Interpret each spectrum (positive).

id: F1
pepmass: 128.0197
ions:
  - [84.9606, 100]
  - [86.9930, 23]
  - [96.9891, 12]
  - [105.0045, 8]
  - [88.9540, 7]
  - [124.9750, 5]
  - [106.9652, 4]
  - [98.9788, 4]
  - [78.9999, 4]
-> Likely inorganic or metal-containing ion. A better scan would help confirm this. Observed at 0.2 min.

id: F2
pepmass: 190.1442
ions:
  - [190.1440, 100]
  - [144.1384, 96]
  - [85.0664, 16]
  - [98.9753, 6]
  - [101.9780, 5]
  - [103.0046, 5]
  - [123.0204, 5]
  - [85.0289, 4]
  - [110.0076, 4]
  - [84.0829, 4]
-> C9H20NO3+; most likely C9H19NO3 as [M+H]+. No structure assigned. A better scan would help confirm this. Observed at 0.3 min.
Peak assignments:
- 190.1440: precursor
- 144.1384: C8H18NO+
- 85.0289: C4H5O2+

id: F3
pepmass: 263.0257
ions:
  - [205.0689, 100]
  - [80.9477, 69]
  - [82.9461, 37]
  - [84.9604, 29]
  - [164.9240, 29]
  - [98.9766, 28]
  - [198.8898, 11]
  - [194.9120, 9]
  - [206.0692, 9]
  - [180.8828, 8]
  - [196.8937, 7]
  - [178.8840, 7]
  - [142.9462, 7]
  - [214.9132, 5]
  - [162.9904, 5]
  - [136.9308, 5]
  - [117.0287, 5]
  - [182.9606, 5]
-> Likely inorganic or metal-containing ion. Observed at 0.3 min.

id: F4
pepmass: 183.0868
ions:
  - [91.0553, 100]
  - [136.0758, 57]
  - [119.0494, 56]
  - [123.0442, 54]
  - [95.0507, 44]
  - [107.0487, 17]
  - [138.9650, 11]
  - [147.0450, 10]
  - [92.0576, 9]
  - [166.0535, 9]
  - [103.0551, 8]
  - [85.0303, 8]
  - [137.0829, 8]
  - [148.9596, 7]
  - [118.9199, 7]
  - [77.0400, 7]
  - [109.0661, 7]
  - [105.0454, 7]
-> Tentative composition C6H15O6+. This spectrum alone may not be enough to confirm it. Some main peaks are unassigned, so the spectrum may be mixed. Observed at 0.3 min.

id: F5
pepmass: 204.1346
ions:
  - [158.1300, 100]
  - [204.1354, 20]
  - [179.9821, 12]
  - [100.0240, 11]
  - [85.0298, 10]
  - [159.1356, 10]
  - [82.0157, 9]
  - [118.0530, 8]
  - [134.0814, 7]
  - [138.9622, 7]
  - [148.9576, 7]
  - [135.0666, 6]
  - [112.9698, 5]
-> C8H18N3O3+; most likely C8H17N3O3 as [M+H]+. No structure assigned. A better scan would help confirm this. Observed at 0.4 min.
Ranked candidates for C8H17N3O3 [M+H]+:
- CN=C(NC)NCCCC(O)C(=O)O (in silico) 13%
- something else 87%
Peak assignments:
- 204.1354: precursor
- 158.1300: C7H16N3O+
- 134.0814: C5H12NO3+

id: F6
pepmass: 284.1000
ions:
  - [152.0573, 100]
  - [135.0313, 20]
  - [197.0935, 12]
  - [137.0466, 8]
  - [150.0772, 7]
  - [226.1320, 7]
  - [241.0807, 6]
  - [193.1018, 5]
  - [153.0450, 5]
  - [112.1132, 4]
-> Likely Guanosine, Nc1nc2c(ncn2C2OC(CO)C(O)C2O)c(=O)[nH]1 (C10H13N5O5, [M+H]+). Observed at 0.4 min.
Ranked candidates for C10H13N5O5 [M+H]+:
- Guanosine, Nc1nc2c(ncn2C2OC(CO)C(O)C2O)c(=O)[nH]1 71%
- something else 29%
Peak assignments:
- 197.0935: C9H13N2O3+
- 152.0573: C5H6N5O+ protonated guanine
- 137.0466: C5H5N4O+
- 135.0313: C5H3N4O+
- 112.1132: C7H14N+

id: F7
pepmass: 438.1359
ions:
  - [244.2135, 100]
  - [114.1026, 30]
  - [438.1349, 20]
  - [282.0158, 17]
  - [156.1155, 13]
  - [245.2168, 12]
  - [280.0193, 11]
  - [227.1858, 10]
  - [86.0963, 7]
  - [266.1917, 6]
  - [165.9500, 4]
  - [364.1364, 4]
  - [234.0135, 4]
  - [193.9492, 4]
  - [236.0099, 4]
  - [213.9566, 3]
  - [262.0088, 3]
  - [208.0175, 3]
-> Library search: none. No formula scored well. Fragments with one fitting formula: 114.1026 C5H12N3+, 86.0963 C5H12N+. Observed at 2.8 min.

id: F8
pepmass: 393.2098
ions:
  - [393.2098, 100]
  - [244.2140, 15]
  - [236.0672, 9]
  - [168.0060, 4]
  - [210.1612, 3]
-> Ion formula C16H34NaO9+; adduct and structure open. This ion alone may not settle the call. Observed at 2.9 min.

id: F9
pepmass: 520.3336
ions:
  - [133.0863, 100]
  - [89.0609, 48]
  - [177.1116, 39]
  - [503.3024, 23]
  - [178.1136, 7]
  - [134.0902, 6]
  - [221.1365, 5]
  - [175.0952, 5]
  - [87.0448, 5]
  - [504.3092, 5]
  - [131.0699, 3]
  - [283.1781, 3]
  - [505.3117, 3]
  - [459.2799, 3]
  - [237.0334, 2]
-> Tentatively undecaethylene glycol, OCCOCCOCCOCCOCCOCCOCCOCCOCCOCCOCCO (C22H46O12, [M+NH4]+). This ion alone may not settle the call. Observed at 3.2 min.
Peak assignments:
- 133.0863: C6H13O3+
- 89.0609: C4H9O2+
- 87.0448: C4H7O2+

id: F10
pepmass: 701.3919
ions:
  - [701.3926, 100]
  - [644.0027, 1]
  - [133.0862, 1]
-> Tentative composition C30H62NaO16+. This ion alone may not settle the call. Observed at 3.6 min.

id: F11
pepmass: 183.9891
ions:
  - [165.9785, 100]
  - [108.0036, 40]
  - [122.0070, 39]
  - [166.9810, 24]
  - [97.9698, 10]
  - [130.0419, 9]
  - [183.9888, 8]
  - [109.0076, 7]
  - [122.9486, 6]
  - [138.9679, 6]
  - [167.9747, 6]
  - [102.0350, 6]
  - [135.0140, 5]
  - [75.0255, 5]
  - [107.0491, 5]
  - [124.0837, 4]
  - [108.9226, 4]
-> Tentatively 2-hydroxysulfanyl-1,3-benzothiazole, OSc1nc2ccccc2s1 (C7H5NOS2, [M+H]+). Observed at 4.0 min.
Ranked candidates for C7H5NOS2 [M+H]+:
- 2-hydroxysulfanyl-1,3-benzothiazole, OSc1nc2ccccc2s1 59%
- something else 41%
Peak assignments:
- 183.9888: precursor
- 165.9785: C7H4NS2+
- 122.0070: C6H4NS+
- 108.0036: C6H4S+•
- 102.0350: C7H4N+
- 97.9698: C3NOS+

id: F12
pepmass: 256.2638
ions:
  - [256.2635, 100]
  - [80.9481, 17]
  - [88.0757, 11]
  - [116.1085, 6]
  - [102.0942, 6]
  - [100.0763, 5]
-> C16H34NO+; most likely C16H33NO as [M+H]+. No structure assigned. Observed at 7.8 min.

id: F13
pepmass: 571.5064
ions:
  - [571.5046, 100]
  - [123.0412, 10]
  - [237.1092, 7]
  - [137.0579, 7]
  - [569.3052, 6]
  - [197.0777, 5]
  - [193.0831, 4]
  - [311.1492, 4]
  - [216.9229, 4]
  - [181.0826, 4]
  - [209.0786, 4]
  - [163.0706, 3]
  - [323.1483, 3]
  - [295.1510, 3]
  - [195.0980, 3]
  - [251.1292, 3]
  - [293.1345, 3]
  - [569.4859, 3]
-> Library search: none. No formula scored well. Observed at 10.5 min.

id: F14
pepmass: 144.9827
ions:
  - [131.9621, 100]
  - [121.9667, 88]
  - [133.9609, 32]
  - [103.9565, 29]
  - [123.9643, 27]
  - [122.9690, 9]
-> Likely inorganic or metal-containing ion. Observed at 10.9 min.

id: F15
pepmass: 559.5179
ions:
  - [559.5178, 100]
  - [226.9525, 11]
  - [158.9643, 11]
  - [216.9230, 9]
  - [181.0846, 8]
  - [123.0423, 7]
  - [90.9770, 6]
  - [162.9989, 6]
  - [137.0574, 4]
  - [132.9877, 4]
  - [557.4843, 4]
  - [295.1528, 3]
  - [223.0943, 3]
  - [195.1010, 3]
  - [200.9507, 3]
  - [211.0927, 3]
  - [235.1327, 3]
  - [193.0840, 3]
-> Ion formula C34H68N2NaO2+; adduct and structure open. This ion alone may not settle the call. Observed at 11.5 min.

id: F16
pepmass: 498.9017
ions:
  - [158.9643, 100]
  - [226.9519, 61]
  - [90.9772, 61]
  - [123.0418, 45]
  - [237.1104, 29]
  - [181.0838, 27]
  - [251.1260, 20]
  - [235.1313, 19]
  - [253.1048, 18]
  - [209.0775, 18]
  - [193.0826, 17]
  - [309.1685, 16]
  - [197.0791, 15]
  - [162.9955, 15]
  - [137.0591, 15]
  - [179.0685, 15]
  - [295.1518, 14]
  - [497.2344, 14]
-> Probably not a sample metabolite as such: salt cluster ion, C7H7O14Na8+. Observed at 11.7 min.

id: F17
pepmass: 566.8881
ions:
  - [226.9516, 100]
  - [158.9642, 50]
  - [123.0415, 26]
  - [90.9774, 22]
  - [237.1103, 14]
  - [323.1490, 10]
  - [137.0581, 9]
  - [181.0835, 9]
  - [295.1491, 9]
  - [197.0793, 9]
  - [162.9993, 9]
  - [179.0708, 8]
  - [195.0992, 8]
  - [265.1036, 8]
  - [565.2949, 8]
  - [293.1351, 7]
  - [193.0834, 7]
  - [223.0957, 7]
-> Likely inorganic or metal-containing ion. A better scan would help confirm this. Observed at 11.8 min.

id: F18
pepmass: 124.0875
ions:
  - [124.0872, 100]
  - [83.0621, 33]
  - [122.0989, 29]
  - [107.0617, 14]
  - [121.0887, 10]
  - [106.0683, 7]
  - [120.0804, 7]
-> Tentative composition C6H10N3+. A better scan would help confirm this. Observed at 12.2 min.

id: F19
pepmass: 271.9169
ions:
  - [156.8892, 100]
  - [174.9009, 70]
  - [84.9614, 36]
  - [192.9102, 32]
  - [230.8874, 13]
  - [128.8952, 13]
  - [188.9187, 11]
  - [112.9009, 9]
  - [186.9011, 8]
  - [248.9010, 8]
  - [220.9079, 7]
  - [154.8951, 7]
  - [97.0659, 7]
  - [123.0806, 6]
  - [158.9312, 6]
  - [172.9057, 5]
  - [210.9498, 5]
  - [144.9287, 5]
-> Likely inorganic or metal-containing ion. Observed at 12.4 min.

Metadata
Source given for the study: fish gut microbiome
Acquired on: maXis
Study design: Gut microbiome cultures from fish were grown with seaweed and sampled at different times. The design compares early and late time points within experiments E3, E5 and E6, with extraction and resuspension blanks and a standard mix.
Sample metadata: method: maXis LC-MS/MS; material: gut microbiome culture with seaweed
Title: Seaweed Digestion Cultures
Tags: fish, seaweed, metabolomics
